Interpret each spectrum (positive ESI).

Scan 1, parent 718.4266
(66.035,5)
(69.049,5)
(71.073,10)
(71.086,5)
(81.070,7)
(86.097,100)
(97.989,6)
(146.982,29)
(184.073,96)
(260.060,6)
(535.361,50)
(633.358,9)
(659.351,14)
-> Ion formula probably C34H66NNaO11P+. Observed at 380 s.
Peak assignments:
- 66.035 C4H4N+
- 71.086 C5H11+
- 81.070 C6H9+
- 86.097 C5H12N+
- 146.982 C2H5NaO4P+
- 659.351 C31H57NaO11P+ (C3H9N lost)

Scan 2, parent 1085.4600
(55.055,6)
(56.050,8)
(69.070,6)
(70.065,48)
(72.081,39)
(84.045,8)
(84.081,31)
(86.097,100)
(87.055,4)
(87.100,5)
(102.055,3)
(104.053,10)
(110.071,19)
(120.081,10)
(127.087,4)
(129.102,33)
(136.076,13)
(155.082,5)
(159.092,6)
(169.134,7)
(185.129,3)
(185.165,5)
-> By mass alone: 169.134 C9H17N2O+, 159.092 C10H11N2+, 136.076 C8H10NO+, 129.102 C6H13N2O+, 120.081 C8H10N+, 110.071 C5H8N3+, 86.097 C5H12N+, 84.081 C5H10N+, 84.045 C4H6NO+, 72.081 C4H10N+, 70.065 C4H8N+, 69.070 C5H9+, 56.050 C3H6N+, 55.055 C4H7+. Observed at 321 s.

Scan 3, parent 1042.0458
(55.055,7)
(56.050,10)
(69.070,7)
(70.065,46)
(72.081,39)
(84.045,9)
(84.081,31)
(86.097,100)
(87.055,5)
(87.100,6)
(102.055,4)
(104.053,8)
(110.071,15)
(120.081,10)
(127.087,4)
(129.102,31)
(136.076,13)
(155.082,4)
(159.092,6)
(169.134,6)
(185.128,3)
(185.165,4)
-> By mass alone: 169.134 C9H17N2O+, 159.092 C10H11N2+, 136.076 C8H10NO+, 129.102 C6H13N2O+, 120.081 C8H10N+, 110.071 C5H8N3+, 87.055 C3H7N2O+, 86.097 C5H12N+, 84.081 C5H10N+, 84.045 C4H6NO+, 72.081 C4H10N+, 70.065 C4H8N+, 69.070 C5H9+, 56.050 C3H6N+, 55.055 C4H7+. Observed at 323 s.

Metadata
Source: Mus musculus
Instrument: Q Exactive
Preparation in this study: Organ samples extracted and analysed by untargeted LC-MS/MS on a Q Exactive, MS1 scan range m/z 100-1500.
Sex: female
Material: lung
Study: ABX 3D Mouse Plates 22-28
MassIVE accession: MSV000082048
